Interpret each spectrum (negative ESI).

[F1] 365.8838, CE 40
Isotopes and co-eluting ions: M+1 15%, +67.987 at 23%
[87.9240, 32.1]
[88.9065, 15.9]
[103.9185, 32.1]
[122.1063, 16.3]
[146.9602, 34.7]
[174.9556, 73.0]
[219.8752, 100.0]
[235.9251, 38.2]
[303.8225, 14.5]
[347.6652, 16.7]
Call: Reads as inorganic or metal-containing ion. RT = 195 s

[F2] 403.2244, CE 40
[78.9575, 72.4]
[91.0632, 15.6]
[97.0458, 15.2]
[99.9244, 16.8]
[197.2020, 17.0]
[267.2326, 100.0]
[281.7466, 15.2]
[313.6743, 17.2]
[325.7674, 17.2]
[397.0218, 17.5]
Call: Ion formula C20H36O6P-; adduct and structure open. A better scan would help confirm this. Some main peaks are unassigned, so the spectrum may be mixed. The spectrum may be mixed. RT = 195 s

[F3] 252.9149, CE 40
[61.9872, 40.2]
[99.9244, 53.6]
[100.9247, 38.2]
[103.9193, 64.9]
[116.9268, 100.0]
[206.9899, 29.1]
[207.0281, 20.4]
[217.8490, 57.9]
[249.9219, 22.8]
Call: Reads as inorganic or metal-containing ion. The spectrum may be mixed. RT = 195 s

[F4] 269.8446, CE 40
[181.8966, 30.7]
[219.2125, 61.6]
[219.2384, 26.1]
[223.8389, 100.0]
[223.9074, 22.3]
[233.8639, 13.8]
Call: Reads as inorganic or metal-containing ion. The spectrum may be mixed. RT = 196 s

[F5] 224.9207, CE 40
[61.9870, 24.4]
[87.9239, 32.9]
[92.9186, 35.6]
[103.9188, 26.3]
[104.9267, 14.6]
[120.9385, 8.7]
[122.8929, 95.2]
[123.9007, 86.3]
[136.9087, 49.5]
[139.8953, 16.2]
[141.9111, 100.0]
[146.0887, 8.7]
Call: Reads as inorganic or metal-containing ion. The spectrum may be mixed. RT = 196 s

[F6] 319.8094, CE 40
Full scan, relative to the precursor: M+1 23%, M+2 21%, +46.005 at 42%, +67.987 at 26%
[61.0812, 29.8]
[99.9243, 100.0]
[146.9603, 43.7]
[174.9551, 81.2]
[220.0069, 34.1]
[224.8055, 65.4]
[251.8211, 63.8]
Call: Reads as inorganic or metal-containing ion. RT = 196 s

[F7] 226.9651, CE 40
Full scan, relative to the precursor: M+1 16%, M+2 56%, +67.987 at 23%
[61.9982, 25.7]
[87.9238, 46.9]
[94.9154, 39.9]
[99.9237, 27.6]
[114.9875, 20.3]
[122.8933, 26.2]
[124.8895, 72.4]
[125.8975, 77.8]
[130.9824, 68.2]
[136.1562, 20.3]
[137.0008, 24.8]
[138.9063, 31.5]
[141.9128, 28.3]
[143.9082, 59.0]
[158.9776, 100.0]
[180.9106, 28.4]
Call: Reads as inorganic or metal-containing ion. RT = 197 s

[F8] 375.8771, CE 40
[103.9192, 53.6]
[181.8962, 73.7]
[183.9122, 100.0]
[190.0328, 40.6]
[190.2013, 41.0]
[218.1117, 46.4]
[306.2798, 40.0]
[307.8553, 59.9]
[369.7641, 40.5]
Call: Reads as inorganic or metal-containing ion. The spectrum may be mixed. RT = 197 s

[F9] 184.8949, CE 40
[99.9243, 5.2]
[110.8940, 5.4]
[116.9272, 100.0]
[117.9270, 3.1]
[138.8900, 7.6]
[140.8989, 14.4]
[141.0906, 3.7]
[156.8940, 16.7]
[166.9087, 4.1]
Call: Reads as inorganic or metal-containing ion. The spectrum may be mixed. RT = 197 s

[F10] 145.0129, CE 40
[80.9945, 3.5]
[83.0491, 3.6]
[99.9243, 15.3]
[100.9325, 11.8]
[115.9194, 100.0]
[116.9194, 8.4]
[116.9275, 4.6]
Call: Reads as inorganic or metal-containing ion. The spectrum may be mixed. RT = 197 s

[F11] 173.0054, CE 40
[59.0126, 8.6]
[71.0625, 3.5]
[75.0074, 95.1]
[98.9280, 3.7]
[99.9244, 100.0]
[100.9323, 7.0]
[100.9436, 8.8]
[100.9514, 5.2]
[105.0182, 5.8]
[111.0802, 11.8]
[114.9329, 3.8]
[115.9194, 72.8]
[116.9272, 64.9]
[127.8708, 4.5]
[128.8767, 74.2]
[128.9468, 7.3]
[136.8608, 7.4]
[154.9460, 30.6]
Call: Reads as inorganic or metal-containing ion. The spectrum may be mixed. RT = 197 s

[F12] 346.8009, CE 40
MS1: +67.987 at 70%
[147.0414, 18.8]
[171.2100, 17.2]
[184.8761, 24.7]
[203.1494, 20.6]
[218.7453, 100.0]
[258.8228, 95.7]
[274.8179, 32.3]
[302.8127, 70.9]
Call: Reads as inorganic or metal-containing ion. RT = 198 s

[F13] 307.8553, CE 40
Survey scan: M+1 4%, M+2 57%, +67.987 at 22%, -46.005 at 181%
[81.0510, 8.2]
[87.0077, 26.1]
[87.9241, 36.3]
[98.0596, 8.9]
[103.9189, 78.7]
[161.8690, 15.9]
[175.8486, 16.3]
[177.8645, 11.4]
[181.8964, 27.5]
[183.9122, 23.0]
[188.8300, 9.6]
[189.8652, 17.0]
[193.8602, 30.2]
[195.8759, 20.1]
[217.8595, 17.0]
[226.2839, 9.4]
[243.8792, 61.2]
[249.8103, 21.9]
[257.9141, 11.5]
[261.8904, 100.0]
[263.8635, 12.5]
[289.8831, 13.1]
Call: Reads as inorganic or metal-containing ion. RT = 198 s

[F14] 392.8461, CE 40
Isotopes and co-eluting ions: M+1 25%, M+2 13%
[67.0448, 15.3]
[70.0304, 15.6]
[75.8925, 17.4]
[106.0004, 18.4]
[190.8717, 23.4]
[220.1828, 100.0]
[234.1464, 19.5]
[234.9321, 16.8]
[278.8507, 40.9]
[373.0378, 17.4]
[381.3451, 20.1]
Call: Reads as inorganic or metal-containing ion. A better scan would help confirm this. RT = 198 s

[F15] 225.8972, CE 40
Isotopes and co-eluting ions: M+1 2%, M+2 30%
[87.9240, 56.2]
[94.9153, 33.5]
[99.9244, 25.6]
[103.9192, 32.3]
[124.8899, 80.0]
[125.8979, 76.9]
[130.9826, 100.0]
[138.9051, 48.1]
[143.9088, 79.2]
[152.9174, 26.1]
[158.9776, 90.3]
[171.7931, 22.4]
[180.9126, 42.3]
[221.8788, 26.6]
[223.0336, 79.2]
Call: Reads as inorganic or metal-containing ion. RT = 199 s

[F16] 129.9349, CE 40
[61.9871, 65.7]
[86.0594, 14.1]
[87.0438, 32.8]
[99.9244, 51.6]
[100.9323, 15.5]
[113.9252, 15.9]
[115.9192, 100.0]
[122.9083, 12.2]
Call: Reads as inorganic or metal-containing ion. The spectrum may be mixed. RT = 199 s

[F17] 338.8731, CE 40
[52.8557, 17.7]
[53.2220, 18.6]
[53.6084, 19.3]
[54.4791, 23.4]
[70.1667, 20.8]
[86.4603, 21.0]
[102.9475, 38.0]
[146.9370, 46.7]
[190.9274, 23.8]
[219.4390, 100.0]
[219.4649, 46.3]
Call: Reads as inorganic or metal-containing ion. The spectrum may be mixed. RT = 199 s

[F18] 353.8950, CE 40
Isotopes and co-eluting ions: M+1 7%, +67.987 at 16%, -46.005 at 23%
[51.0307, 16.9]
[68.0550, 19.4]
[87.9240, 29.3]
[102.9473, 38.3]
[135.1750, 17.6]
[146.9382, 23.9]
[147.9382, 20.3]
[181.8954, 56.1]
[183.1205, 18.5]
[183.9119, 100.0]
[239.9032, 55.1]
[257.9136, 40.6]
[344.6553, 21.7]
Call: Reads as inorganic or metal-containing ion. RT = 199 s

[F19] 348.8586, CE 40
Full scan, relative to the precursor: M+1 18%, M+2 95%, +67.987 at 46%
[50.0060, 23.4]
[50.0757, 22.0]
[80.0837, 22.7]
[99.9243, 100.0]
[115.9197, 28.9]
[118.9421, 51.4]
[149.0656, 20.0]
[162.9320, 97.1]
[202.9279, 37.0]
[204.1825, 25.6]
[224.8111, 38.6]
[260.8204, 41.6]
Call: Reads as inorganic or metal-containing ion. RT = 199 s

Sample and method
Organism: Edwardsiella tarda
Mass spectrometer: Agilent 6470A
Sample metadata: time: 5 h; material: Bacterial cells; treatment: control (no arginine); medium: M9 minimal medium; strain: ATCC 15947; chromatography: Normal phase; Agilent ZORBAX Eclipse Plus C18 (100 x 2.1 mm, 3.5 µm)
Study: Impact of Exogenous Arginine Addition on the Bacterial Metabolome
